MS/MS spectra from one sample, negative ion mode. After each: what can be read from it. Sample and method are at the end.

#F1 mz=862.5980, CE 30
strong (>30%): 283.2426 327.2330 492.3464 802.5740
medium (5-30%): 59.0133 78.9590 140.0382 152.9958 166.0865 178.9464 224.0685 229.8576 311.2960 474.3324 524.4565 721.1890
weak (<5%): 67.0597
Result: A weak lead: PC O-40:7, C48H84NO7P, [M+HCOO]-. (p = 0.50). Retention 18.6 min.
Annotated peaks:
- 59.0133 = C2H3O2-
- 78.9590 = O3P-
- 152.9958 = C3H6O5P-
- 166.0865 = C9H12NO2-
- 224.0685 = C7H15NO5P-
- 283.2426 = C21H31-
- 311.2960 = C20H39O2-
- 327.2330 = C22H31O2-
- 492.3464 = C25H51NO6P-
- 802.5740 = C47H81NO7P- (loss of C2H4O2)

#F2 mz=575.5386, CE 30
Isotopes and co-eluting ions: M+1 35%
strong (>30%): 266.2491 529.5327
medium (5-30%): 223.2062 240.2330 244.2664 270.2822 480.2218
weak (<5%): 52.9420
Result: Tentative formulas, best first: C33H71N2O5-, score 0.38. Losses from the precursor: CH2O2 to 529.5327. Retention 18.6 min.

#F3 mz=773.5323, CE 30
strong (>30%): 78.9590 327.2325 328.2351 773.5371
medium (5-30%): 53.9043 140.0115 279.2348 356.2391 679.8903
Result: [M-H]- of PE O-40:8, C45H76NO7P. The selected precursor is its M+1 isotope peak. (p = 0.93). Retention 18.6 min.

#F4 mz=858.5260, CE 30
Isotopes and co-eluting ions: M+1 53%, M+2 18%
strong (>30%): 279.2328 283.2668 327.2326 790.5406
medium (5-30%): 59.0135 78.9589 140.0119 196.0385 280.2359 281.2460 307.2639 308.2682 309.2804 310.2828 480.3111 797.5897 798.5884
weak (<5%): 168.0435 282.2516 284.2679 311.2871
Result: Composition C46H78NNaO10P-; not identified further. This ion alone may not settle the call. (p = 0.97). Retention 18.7 min.
Annotated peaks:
- 59.0135 = C2H3O2-
- 78.9589 = O3P-
- 279.2328 = C18H31O2-
- 281.2460 = C16H34NaO2-
- 307.2639 = C20H35O2-
- 309.2804 = C20H37O2-
- 327.2326 = C22H31O2-
- 480.3111 = C30H42NO4-
- 790.5406 = C45H77NO8P- (loss of CHNaO2)

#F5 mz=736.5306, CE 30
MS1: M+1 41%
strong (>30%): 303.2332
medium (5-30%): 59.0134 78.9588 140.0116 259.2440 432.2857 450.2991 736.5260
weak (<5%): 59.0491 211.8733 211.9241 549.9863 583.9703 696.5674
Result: Best ion formula, uncertain: C42H75NO7P-. Retention 18.7 min.
Annotated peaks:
- 59.0134 = C2H3O2-
- 78.9588 = O3P-
- 140.0116 = C2H7NO4P-
- 259.2440 = C19H31-
- 303.2332 = C20H31O2-
- 450.2991 = C22H45NO6P-
- 736.5260 = precursor

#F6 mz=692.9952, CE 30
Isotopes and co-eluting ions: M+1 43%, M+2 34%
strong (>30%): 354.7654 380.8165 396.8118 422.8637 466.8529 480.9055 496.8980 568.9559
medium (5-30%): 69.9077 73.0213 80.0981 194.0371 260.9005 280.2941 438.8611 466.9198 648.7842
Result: Reads as inorganic or metal-containing ion. (p = 0.80). Retention 18.7 min.

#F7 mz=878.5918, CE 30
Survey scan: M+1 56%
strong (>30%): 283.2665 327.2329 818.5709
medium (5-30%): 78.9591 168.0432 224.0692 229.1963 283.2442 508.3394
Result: Composition C49H85NO10P-; not identified further. Likely class: Glycerophospholipids. (p = 1.00). Retention 18.7 min.
Annotated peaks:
- 78.9591 = O3P-
- 168.0432 = C4H11NO4P-
- 224.0692 = C7H15NO5P-
- 229.1963 = C17H25-
- 327.2329 = C22H31O2-
- 508.3394 = C25H51NO7P-
- 818.5709 = C47H81NO8P- (loss of C2H4O2)

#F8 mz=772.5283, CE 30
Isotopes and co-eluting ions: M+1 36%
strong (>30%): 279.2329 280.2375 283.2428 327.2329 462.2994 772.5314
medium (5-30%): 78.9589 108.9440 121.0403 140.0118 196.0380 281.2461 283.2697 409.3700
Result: Probably PE O-40:8, C45H76NO7P, as [M-H]-. (p = 0.76). Retention 18.7 min.
Annotated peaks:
- 78.9589 = O3P-
- 140.0118 = C2H7NO4P-
- 196.0380 = C5H11NO5P-
- 279.2329 = C18H31O2-
- 283.2428 = C21H31-
- 327.2329 = C22H31O2-
- 462.2994 = C23H45NO6P-
- 772.5314 = precursor

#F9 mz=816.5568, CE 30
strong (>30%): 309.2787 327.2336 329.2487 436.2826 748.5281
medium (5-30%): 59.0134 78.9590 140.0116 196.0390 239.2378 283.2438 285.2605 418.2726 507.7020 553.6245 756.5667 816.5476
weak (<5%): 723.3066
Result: C47H79NO8P-; most likely C47H80NO8P as [M-H]-. No structure assigned. This scan alone may not settle the call. (p = 0.83) The spectrum may be mixed. Retention 18.8 min.
Annotated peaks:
- 59.0134 = C2H3O2-
- 78.9590 = O3P-
- 140.0116 = C2H7NO4P-
- 239.2378 = C16H31O-
- 283.2438 = C21H31-
- 327.2336 = C22H31O2-
- 329.2487 = C22H33O2-
- 418.2726 = C21H41NO5P-
- 436.2826 = C21H43NO6P-
- 748.5281 = C43H75NO7P- (loss of C4H4O)
- 816.5476 = precursor

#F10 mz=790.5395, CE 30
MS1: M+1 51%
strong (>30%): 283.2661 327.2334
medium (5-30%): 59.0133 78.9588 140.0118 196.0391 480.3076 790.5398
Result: Composition C45H77NO8P-; not identified further. Retention 18.8 min.

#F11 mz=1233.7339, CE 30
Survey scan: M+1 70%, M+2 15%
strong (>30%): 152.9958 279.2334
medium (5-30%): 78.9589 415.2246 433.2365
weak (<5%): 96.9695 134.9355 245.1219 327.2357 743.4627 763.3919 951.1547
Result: C67H111O16P2-; most likely C67H112O16P2 as [M-H]-. No structure assigned. (p = 0.81). Retention 18.8 min.
Chance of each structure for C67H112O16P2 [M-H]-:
- CCC=CCC=CCC=CCC=CCC=CCC=CCCC(=O)OCC(O)COP(=O)(O)OCC(O)COP(=O)(O)OCC(COC(=O)CCCCCCCC=CCC=CCCCCC)OC(=O)CCCCCCCC=CCC=CCCCCC, p=0.18
- not listed, p=0.82
Annotated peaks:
- 78.9589 = O3P-
- 152.9958 = C3H6O5P-
- 279.2334 = C18H31O2-
- 415.2246 = C21H36O6P-
- 433.2365 = C21H38O7P-
- 743.4627 = C36H73O11P2-

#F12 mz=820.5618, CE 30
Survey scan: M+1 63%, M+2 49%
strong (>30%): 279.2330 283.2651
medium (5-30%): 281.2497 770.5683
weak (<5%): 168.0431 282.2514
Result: A weak lead: PC 36:2, C44H84NO8P, [M+Cl]-. (p = 0.54). Retention 18.8 min.
Annotated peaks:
- 279.2330 = C18H31O2-
- 283.2651 = C18H35O2-

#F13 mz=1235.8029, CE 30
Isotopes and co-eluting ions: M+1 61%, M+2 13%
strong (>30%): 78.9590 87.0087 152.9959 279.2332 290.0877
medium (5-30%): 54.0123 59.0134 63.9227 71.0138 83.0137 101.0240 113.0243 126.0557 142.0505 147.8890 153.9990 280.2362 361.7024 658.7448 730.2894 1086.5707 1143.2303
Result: C63H115N2O21-; most likely C63H116N2O21 as [M-H]-. No structure assigned. (p = 0.70). Retention 18.8 min.
Annotated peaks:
- 59.0134 = C2H3O2-
- 71.0138 = C3H3O2-
- 83.0137 = C4H3O2-
- 87.0087 = C3H3O3-
- 101.0240 = C4H5O3-
- 113.0243 = C5H5O3-
- 126.0557 = C6H8NO2-
- 142.0505 = C6H8NO3-
- 279.2332 = C18H31O2-
- 290.0877 = C11H16NO8-

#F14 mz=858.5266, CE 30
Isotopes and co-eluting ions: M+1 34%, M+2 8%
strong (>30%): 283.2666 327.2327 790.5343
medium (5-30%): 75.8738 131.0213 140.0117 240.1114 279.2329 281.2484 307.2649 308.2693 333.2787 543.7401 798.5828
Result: Best ion formula, uncertain: C46H78NNaO10P-. This ion alone may not settle the call. (p = 0.84). Retention 18.9 min.
Annotated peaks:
- 279.2329 = C18H31O2-
- 281.2484 = C18H33O2-
- 307.2649 = C20H35O2-
- 327.2327 = C22H31O2-

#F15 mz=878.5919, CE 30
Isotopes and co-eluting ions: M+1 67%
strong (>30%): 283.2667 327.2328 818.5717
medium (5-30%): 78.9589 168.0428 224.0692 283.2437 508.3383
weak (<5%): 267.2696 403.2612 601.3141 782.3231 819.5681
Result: Composition C49H85NO10P-; not identified further. (p = 1.00). Retention 18.9 min.
Annotated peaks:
- 78.9589 = O3P-
- 168.0428 = C4H11NO4P-
- 224.0692 = C7H15NO5P-
- 283.2437 = C21H31-
- 327.2328 = C22H31O2-
- 818.5717 = C47H81NO8P- (loss of C2H4O2)

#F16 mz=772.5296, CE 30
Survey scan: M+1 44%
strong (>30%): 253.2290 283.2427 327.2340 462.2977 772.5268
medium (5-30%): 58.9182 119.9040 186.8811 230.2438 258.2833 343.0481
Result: C45H75NO7P-; most likely C45H76NO7P as [M-H]-. No structure assigned. Retention 18.9 min.

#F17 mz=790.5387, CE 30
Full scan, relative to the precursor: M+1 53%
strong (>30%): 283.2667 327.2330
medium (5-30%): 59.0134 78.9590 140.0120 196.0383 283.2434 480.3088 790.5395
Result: Composition C45H77NO8P-; not identified further. (p = 1.00). Retention 19.0 min.
Annotated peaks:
- 59.0134 = C2H3O2-
- 78.9590 = O3P-
- 140.0120 = C2H7NO4P-
- 196.0383 = C5H11NO5P-
- 283.2434 = C21H31-
- 327.2330 = C22H31O2-
- 480.3088 = C23H47NO7P-
- 790.5395 = precursor

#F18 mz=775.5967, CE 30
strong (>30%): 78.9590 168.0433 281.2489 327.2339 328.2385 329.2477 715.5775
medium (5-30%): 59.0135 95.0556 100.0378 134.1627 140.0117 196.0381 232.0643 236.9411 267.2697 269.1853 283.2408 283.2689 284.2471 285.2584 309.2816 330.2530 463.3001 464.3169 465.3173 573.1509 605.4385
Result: Probably SM 36:1;O2, C41H83N2O6P, as [M+HCOO]-. (p = 0.74) The spectrum may be mixed. Retention 19.0 min.
Annotated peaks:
- 59.0135 = C2H3O2-
- 78.9590 = O3P-
- 140.0117 = C2H7NO4P-
- 168.0433 = C4H11NO4P-
- 196.0381 = C5H11NO5P-
- 267.2697 = C18H35O-
- 281.2489 = C18H33O2-
- 285.2584 = C21H33-
- 327.2339 = C22H31O2-
- 329.2477 = C22H33O2-
- 715.5775 = C40H80N2O6P- (loss of C2H4O2)

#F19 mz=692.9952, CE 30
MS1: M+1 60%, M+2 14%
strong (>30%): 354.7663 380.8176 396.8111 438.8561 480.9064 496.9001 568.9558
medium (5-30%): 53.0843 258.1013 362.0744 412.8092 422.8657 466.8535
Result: Reads as inorganic or metal-containing ion. (p = 0.80). Retention 19.1 min.

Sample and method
MS platform: Thermo Q Exactive Orbitrap
Study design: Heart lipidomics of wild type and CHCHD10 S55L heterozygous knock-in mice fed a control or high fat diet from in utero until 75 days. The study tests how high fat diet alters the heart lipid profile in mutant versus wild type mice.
Run details: method: negative mode; run type: pooled QC; material: Heart; sample source: Heart; chromatography: Reversed phase; Imtakt Cadenza CD-C18 (150 x 2.1mm, 3um)
Project: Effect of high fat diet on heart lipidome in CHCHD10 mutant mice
